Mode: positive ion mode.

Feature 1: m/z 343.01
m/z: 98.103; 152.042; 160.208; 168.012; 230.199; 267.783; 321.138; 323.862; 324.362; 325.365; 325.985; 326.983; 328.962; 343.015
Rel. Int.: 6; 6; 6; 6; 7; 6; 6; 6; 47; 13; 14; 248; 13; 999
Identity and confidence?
Likely inorganic or metal-containing ion. Confidence 0.80. RT 3098 s.

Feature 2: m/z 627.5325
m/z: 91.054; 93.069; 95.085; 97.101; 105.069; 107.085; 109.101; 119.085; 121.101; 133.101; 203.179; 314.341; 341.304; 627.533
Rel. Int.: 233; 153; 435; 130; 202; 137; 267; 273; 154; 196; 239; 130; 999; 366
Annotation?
By mass alone: 133.101 C10H13+, 121.101 C9H13+, 119.085 C9H11+, 109.101 C8H13+, 107.085 C8H11+, 105.069 C8H9+, 97.101 C7H13+, 95.085 C7H11+, 93.069 C7H9+, 91.054 C7H7+. Possible markers: 91.054 (benzyl or tropylium). RT 2919 s.

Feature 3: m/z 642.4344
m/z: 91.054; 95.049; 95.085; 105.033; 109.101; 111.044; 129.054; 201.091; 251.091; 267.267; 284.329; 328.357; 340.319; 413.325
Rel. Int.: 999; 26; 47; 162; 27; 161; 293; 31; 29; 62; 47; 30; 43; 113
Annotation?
By mass alone: 129.054 C6H9O3+, 111.044 C6H7O2+, 91.054 C7H7+. Possible markers: 91.054 (benzyl or tropylium). RT 2673 s.

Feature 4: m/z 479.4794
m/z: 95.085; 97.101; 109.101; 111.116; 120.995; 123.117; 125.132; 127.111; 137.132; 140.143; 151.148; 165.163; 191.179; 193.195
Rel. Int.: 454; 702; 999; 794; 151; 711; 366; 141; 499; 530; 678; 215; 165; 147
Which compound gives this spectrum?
By mass alone: 165.163 C12H21+, 151.148 C11H19+, 140.143 C9H18N+, 137.132 C10H17+, 127.111 C8H15O+, 125.132 C9H17+, 123.117 C9H15+, 111.116 C8H15+, 109.101 C8H13+, 97.101 C7H13+, 95.085 C7H11+. RT 2868 s.

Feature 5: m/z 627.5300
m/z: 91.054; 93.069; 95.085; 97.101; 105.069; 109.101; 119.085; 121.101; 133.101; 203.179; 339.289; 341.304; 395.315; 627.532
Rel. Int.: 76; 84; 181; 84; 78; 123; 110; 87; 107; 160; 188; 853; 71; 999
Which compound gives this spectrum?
By mass alone: 133.101 C10H13+, 121.101 C9H13+, 119.085 C9H11+, 109.101 C8H13+, 105.069 C8H9+, 97.101 C7H13+, 95.085 C7H11+, 93.069 C7H9+, 91.054 C7H7+. RT 3044 s.

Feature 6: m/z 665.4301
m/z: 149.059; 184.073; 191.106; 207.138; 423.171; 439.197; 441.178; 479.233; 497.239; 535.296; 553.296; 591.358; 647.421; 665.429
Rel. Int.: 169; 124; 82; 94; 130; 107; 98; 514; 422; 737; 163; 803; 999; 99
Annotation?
Unassigned. RT 2885 s.

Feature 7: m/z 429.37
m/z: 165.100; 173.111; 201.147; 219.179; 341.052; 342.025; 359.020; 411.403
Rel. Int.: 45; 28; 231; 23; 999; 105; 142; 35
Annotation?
Likely siloxane background ion. This scan alone may not settle the call. Confidence 0.93. RT 2987 s.

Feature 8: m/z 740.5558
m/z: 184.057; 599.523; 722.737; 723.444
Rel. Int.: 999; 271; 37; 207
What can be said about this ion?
Unknown. RT 3129 s.

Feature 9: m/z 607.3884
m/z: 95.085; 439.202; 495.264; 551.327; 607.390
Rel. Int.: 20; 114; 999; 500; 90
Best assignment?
Unknown. RT 3167 s.

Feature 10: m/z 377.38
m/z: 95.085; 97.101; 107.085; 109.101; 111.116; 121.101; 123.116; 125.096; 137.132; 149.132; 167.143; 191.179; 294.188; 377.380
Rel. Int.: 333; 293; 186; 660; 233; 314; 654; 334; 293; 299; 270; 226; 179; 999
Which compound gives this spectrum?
By mass alone: 167.143 C11H19O+, 149.132 C11H17+, 137.132 C10H17+, 125.096 C8H13O+, 123.116 C9H15+, 121.101 C9H13+, 111.116 C8H15+, 109.101 C8H13+, 107.085 C8H11+, 97.101 C7H13+, 95.085 C7H11+. RT 2792 s.

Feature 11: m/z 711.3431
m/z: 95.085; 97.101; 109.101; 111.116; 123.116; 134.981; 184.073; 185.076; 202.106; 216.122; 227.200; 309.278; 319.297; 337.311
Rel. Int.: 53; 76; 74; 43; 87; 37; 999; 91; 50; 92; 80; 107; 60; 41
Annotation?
By mass alone: 123.116 C9H15+, 109.101 C8H13+, 97.101 C7H13+, 95.085 C7H11+. RT 2612 s.

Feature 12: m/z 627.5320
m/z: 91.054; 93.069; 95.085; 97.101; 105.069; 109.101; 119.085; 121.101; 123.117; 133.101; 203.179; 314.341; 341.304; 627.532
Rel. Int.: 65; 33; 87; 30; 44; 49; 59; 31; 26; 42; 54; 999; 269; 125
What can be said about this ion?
By mass alone: 119.085 C9H11+, 95.085 C7H11+, 91.054 C7H7+. RT 2671 s.

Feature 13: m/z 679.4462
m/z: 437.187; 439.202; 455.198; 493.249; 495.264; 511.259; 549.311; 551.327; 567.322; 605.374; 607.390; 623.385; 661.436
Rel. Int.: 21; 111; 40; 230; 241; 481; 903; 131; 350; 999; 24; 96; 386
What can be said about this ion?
No confident match or formula. RT 2996 s.

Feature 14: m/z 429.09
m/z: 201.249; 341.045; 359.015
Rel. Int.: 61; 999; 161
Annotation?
Likely siloxane background ion. This scan alone may not settle the call. Confidence 0.93. RT 3047 s.

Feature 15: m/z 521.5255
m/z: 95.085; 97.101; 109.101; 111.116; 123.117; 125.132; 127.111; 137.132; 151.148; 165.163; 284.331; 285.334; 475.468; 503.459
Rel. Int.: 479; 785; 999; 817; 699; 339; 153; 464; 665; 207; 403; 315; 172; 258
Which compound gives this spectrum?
By mass alone: 165.163 C12H21+, 151.148 C11H19+, 137.132 C10H17+, 127.111 C8H15O+, 125.132 C9H17+, 123.117 C9H15+, 111.116 C8H15+, 109.101 C8H13+, 97.101 C7H13+, 95.085 C7H11+. RT 3263 s.

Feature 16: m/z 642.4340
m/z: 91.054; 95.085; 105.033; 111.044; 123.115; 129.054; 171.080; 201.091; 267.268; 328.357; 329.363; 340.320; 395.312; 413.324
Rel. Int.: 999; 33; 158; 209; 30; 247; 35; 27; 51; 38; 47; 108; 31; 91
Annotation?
By mass alone: 129.054 C6H9O3+, 111.044 C6H7O2+, 91.054 C7H7+. Possible markers: 91.054 (benzyl or tropylium). RT 2611 s.

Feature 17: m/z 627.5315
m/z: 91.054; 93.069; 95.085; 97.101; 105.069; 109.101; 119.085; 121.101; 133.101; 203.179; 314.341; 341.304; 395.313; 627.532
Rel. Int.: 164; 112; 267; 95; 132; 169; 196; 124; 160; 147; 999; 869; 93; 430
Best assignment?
By mass alone: 133.101 C10H13+, 121.101 C9H13+, 119.085 C9H11+, 109.101 C8H13+, 105.069 C8H9+, 97.101 C7H13+, 95.085 C7H11+, 93.069 C7H9+, 91.054 C7H7+. Possible markers: 91.054 (benzyl or tropylium). RT 2736 s.

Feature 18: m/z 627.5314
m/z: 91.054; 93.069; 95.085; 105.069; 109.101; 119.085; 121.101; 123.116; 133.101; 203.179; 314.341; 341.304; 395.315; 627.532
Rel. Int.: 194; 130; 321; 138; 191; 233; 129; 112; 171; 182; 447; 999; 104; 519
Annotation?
By mass alone: 133.101 C10H13+, 123.116 C9H15+, 121.101 C9H13+, 119.085 C9H11+, 109.101 C8H13+, 105.069 C8H9+, 95.085 C7H11+, 93.069 C7H9+, 91.054 C7H7+. Possible markers: 91.054 (benzyl or tropylium). RT 2797 s.

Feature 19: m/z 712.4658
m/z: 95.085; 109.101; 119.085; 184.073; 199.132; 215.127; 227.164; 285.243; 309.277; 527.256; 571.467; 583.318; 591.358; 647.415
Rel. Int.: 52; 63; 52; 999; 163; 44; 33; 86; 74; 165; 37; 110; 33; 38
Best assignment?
By mass alone: 119.085 C9H11+, 109.101 C8H13+, 95.085 C7H11+. RT 2994 s.

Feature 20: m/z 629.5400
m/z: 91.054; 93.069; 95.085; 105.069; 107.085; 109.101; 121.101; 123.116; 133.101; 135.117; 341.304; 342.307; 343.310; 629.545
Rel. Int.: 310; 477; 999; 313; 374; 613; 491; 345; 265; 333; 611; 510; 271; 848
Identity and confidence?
Ion formula probably C41H71O4+. RT 3103 s.

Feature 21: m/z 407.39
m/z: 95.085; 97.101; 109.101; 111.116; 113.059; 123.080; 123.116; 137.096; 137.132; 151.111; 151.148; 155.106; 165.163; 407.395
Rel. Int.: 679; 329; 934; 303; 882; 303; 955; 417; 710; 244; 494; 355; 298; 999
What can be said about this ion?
By mass alone: 165.163 C12H21+, 155.106 C9H15O2+, 151.148 C11H19+, 151.111 C10H15O+, 137.132 C10H17+, 137.096 C9H13O+, 123.116 C9H15+, 123.080 C8H11O+, 113.059 C6H9O2+, 111.116 C8H15+, 109.101 C8H13+, 97.101 C7H13+, 95.085 C7H11+. RT 2755 s.

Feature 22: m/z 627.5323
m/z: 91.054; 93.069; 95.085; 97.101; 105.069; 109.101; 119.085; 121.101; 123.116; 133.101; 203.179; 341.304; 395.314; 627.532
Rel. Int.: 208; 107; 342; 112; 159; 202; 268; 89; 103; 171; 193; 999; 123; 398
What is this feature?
By mass alone: 133.101 C10H13+, 123.116 C9H15+, 121.101 C9H13+, 119.085 C9H11+, 109.101 C8H13+, 105.069 C8H9+, 97.101 C7H13+, 95.085 C7H11+, 93.069 C7H9+, 91.054 C7H7+. Possible markers: 91.054 (benzyl or tropylium). RT 3107 s.

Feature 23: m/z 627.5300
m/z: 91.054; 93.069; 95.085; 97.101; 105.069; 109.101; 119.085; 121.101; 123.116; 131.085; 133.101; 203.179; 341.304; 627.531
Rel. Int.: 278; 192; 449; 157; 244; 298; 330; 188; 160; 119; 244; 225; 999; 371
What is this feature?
By mass alone: 133.101 C10H13+, 131.085 C10H11+, 123.116 C9H15+, 121.101 C9H13+, 119.085 C9H11+, 109.101 C8H13+, 105.069 C8H9+, 97.101 C7H13+, 95.085 C7H11+, 93.069 C7H9+, 91.054 C7H7+. Possible markers: 91.054 (benzyl or tropylium). RT 2858 s.

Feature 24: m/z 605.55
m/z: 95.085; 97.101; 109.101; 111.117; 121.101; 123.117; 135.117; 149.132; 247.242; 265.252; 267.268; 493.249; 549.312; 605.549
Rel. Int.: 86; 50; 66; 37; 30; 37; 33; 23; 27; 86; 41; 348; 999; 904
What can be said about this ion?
By mass alone: 109.101 C8H13+, 95.085 C7H11+. RT 3249 s.

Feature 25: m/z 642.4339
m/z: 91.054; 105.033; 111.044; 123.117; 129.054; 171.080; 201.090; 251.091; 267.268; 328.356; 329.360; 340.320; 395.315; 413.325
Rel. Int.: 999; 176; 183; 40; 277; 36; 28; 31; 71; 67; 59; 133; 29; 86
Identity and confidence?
By mass alone: 129.054 C6H9O3+, 111.044 C6H7O2+, 91.054 C7H7+. Possible markers: 91.054 (benzyl or tropylium). RT 2546 s.

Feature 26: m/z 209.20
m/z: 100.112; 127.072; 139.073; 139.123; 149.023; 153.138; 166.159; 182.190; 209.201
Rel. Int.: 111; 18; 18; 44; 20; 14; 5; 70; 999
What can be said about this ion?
By mass alone: 153.138 C9H17N2+, 139.123 C8H15N2+, 100.112 C6H14N+. RT 2576 s.

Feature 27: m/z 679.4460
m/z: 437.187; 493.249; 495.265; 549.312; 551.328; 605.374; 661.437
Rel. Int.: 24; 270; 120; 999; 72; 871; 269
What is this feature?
Unassigned. RT 3065 s.

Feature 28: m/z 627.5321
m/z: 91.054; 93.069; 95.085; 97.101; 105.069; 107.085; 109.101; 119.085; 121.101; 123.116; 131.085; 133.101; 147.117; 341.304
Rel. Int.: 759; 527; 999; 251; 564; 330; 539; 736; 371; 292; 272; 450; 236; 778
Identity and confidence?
By mass alone: 147.117 C11H15+, 133.101 C10H13+, 131.085 C10H11+, 123.116 C9H15+, 121.101 C9H13+, 119.085 C9H11+, 109.101 C8H13+, 107.085 C8H11+, 105.069 C8H9+, 97.101 C7H13+, 95.085 C7H11+, 93.069 C7H9+, 91.054 C7H7+. Possible markers: 91.054 (benzyl or tropylium). RT 2982 s.

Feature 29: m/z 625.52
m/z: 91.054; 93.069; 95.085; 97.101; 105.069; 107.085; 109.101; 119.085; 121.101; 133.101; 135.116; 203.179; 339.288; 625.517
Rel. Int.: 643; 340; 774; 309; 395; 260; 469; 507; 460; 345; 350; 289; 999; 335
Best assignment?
By mass alone: 135.116 C10H15+, 133.101 C10H13+, 121.101 C9H13+, 119.085 C9H11+, 109.101 C8H13+, 107.085 C8H11+, 105.069 C8H9+, 97.101 C7H13+, 95.085 C7H11+, 93.069 C7H9+, 91.054 C7H7+. Possible markers: 91.054 (benzyl or tropylium). RT 2835 s.

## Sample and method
Source: Homo sapiens
Instrument: LTQ Orbitrap Velos
Extract: MPLEx chloroform phase (lipids)
Method: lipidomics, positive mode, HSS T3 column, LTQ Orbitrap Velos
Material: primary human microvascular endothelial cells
Treatment: mock infection
Time: 36 h
Title: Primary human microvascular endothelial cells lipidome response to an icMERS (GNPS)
